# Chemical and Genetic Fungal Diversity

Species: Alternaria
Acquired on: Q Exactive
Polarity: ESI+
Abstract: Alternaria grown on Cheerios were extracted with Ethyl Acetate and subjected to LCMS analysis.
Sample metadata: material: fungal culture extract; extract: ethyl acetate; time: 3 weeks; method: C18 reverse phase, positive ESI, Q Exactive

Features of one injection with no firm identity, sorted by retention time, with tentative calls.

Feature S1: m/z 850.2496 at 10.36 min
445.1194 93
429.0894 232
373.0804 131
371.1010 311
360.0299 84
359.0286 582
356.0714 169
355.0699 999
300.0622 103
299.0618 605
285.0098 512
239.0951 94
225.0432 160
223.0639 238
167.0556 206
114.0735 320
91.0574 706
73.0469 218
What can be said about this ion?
Likely siloxane background ion. Estimated probability 0.95.

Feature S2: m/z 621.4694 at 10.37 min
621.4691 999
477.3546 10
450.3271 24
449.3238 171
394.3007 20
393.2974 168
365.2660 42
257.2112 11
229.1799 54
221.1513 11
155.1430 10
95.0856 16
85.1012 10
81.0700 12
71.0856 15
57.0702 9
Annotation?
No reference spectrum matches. Ranked ion formulas (unconfirmed): C35H66NaO7+ (88% of fragment height). By mass alone: 155.1430 C10H19O+, 95.0856 C7H11+, 85.1012 C6H13+, 81.0700 C6H9+, 71.0856 C5H11+, 57.0702 C4H9+.

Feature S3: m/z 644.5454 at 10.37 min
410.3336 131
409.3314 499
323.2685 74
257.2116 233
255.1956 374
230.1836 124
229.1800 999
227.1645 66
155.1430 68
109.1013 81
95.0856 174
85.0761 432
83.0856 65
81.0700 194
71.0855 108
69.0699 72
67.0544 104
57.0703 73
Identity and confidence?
Best ion formula, uncertain: C37H74NO7+. Another ion of the same compound would help confirm this. Estimated probability 0.72.
Annotated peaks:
57.0703: C4H9+
67.0544: C5H7+
69.0699: C5H9+
71.0855: C5H11+
81.0700: C6H9+
83.0856: C6H11+
95.0856: C7H11+
109.1013: C8H13+
155.1430: C10H19O+
227.1645: C13H23O3+
229.1800: C13H25O3+
255.1956: C15H27O3+
257.2116: C15H29O3+

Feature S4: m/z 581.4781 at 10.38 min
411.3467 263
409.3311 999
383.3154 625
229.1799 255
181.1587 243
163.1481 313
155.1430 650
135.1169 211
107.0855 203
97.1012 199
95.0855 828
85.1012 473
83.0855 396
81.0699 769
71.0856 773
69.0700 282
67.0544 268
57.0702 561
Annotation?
Best ion formula, uncertain: C35H65O6+.
Annotated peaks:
57.0702: C4H9+
67.0544: C5H7+
69.0700: C5H9+
71.0856: C5H11+
81.0699: C6H9+
83.0855: C6H11+
85.1012: C6H13+
95.0855: C7H11+
97.1012: C7H13+
107.0855: C8H11+
135.1169: C10H15+
155.1430: C10H19O+
163.1481: C12H19+
181.1587: C12H21O+
229.1799: C13H25O3+
383.3154: C23H43O4+
409.3311: C25H45O4+
411.3467: C25H47O4+

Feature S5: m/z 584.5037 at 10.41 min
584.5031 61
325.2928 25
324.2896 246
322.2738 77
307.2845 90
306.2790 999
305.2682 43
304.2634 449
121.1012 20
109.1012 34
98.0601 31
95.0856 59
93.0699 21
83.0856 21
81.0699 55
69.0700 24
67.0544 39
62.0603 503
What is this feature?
Likely formula C38H65NO3 ([M+H]+, ion C38H66NO3+). Estimated probability 0.71.
Chance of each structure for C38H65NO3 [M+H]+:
CCC=CCC=CCC=CCCCCCCCC(=O)OCCNC(=O)CCCCCCCC=CCC=CCCCCC (in silico) 10%
CCC=CCC=CCC=CCCCCCCCC(=O)N(CCO)C(=O)CCCCCCCC=CCC=CCCCCC (in silico) 5%
other 85%
Annotated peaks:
62.0603: C2H8NO+
81.0699: C6H9+
95.0856: C7H11+
304.2634: C20H34NO+
306.2790: C20H36NO+
322.2738: C20H36NO2+
324.2896: C20H38NO2+
584.5031: C38H66NO3+ precursor

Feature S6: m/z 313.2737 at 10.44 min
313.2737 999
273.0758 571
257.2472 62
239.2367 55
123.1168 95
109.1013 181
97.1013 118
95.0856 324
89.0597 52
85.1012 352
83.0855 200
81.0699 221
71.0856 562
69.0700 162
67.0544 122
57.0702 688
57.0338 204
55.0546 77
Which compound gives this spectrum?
Probably MG 16:0, C19H38O4, as [M+H-H2O]+. Estimated probability 0.81.
Annotated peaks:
55.0546: C4H7+
57.0338: C3H5O+
57.0702: C4H9+
67.0544: C5H7+
69.0700: C5H9+
71.0856: C5H11+
81.0699: C6H9+
83.0855: C6H11+
85.1012: C6H13+
95.0856: C7H11+
97.1013: C7H13+
109.1013: C8H13+
123.1168: C9H15+
239.2367: C16H31O+ loss of C3H6O2
257.2472: C16H33O2+ loss of C3H4O
313.2737: C19H37O3+ precursor

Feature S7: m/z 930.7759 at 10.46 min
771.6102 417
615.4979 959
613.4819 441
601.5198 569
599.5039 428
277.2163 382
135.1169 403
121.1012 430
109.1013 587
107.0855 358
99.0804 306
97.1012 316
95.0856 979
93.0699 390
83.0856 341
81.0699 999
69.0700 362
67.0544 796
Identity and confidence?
Likely formula C57H100O8 ([M+NH4]+, ion C57H104NO8+). Estimated probability 0.88.
Annotated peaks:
67.0544: C5H7+
69.0700: C5H9+
81.0699: C6H9+
83.0856: C6H11+
93.0699: C7H9+
95.0856: C7H11+
97.1012: C7H13+
99.0804: C6H11O+
107.0855: C8H11+
109.1013: C8H13+
135.1169: C10H15+
277.2163: C18H29O2+
599.5039: C39H67O4+
601.5198: C39H69O4+
613.4819: C39H65O5+
615.4979: C39H67O5+

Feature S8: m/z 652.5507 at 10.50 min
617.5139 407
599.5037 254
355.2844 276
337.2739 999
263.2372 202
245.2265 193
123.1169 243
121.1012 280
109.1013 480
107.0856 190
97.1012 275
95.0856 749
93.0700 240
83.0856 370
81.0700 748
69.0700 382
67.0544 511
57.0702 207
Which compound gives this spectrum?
Best ion formula, uncertain: C39H74NO6+.
Annotated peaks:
57.0702: C4H9+
67.0544: C5H7+
69.0700: C5H9+
81.0700: C6H9+
83.0856: C6H11+
93.0700: C7H9+
95.0856: C7H11+
97.1012: C7H13+
107.0856: C8H11+
109.1013: C8H13+
123.1169: C9H15+
245.2265: C18H29+
263.2372: C18H31O+
337.2739: C21H37O3+
355.2844: C21H39O4+
599.5037: C39H67O4+ loss of 2 H2O + NH3
617.5139: C39H69O5+ loss of H2O + NH3

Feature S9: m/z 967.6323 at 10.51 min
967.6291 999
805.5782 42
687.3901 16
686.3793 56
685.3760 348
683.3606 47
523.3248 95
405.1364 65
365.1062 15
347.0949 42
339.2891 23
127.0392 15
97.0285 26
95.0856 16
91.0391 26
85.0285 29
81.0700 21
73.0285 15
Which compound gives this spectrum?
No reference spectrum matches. No formula scored well. Mass differences fit C6H10O5 to 805.5782. By mass alone: 97.0285 C5H5O2+, 91.0391 C3H7O3+, 85.0285 C4H5O2+, 81.0700 C6H9+.

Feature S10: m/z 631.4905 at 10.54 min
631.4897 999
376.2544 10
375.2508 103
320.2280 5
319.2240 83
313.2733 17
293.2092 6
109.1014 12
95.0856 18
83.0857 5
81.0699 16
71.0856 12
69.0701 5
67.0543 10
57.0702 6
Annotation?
Best ion formula, uncertain: C37H68NaO6+.
Annotated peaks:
57.0702: C4H9+
67.0543: C5H7+
69.0701: C5H9+
71.0856: C5H11+
81.0699: C6H9+
83.0857: C6H11+
95.0856: C7H11+
109.1014: C8H13+
293.2092: C16H30NaO3+
313.2733: C19H37O3+
319.2240: C18H32NaO3+
375.2508: C21H36NaO4+
631.4897: C37H68NaO6+ precursor

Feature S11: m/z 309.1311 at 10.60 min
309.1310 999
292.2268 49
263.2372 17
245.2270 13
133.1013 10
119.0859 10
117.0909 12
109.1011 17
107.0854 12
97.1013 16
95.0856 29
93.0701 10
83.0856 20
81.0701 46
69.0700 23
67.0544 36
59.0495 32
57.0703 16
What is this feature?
Likely formula C14H22O6 ([M+Na]+, ion C14H22NaO6+). Estimated probability 0.74.
Annotated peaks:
57.0703: C4H9+
59.0495: C3H7O+
67.0544: C5H7+
69.0700: C5H9+
81.0701: C6H9+
83.0856: C6H11+
93.0701: C7H9+
95.0856: C7H11+
97.1013: C7H13+
107.0854: C8H11+
109.1011: C8H13+
117.0909: C6H13O2+
119.0859: C9H11+
133.1013: C10H13+
309.1310: C14H22NaO6+ precursor

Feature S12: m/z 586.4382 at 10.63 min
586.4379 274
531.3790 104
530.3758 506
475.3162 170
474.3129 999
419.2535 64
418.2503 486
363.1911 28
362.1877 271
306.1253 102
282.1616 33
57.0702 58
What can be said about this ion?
Likely formula C36H60NO3P ([M+H]+, ion C36H61NO3P+). Class: Benzene and substituted derivatives. Estimated probability 0.83.
Chance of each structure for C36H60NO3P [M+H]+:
CCCCN(CCCC)P(=O)(Oc1ccc(C(C)(C)C)cc1C(C)(C)C)Oc1ccc(C(C)(C)C)cc1C(C)(C)C (in silico) 11%
CC(C)(C)c1cc(C(C)(C)C)c(OP(N)(=O)Oc2c(C(C)(C)C)cc(C(C)(C)C)cc2C(C)(C)C)c(C(C)(C)C)c1 (in silico) 3%
other 86%
Annotated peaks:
57.0702: C4H9+
306.1253: C16H21NO3P+
362.1877: C20H29NO3P+
418.2503: C24H37NO3P+
474.3129: C28H45NO3P+
530.3758: C32H53NO3P+ loss of C4H8
586.4379: C36H61NO3P+ precursor

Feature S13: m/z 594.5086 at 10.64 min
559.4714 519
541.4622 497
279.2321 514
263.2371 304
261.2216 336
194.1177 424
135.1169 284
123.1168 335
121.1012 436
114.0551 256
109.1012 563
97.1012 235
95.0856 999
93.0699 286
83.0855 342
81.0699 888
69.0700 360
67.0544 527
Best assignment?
Best ion formula, uncertain: C36H68NO5+. Estimated probability 0.88.
Annotated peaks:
67.0544: C5H7+
69.0700: C5H9+
81.0699: C6H9+
83.0855: C6H11+
93.0699: C7H9+
95.0856: C7H11+
97.1012: C7H13+
109.1012: C8H13+
123.1168: C9H15+
135.1169: C10H15+
194.1177: C11H16NO2+
261.2216: C18H29O+
263.2371: C18H31O+
279.2321: C18H31O2+
541.4622: C36H61O3+ loss of 2 H2O + NH3
559.4714: C36H63O4+ loss of H2O + NH3

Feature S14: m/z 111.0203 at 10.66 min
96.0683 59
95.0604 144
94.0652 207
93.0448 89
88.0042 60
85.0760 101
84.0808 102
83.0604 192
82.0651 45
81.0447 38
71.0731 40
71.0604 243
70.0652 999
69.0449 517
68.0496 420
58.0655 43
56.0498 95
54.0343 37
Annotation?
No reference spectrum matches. No formula scored well.

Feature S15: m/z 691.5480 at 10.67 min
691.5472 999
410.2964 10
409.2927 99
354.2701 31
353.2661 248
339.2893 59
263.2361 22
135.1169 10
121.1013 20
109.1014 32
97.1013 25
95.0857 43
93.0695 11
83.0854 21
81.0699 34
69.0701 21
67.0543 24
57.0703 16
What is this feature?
Likely formula C40H76O7 ([M+Na]+, ion C40H76NaO7+). Another ion of the same compound would help confirm this. Estimated probability 0.72.
Annotated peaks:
57.0703: C4H9+
67.0543: C5H7+
69.0701: C5H9+
81.0699: C6H9+
83.0854: C6H11+
93.0695: C7H9+
95.0857: C7H11+
97.1013: C7H13+
109.1014: C8H13+
135.1169: C10H15+
263.2361: C18H31O+
339.2893: C21H39O3+
353.2661: C19H38NaO4+
409.2927: C22H42NaO5+
691.5472: C40H76NaO7+ precursor
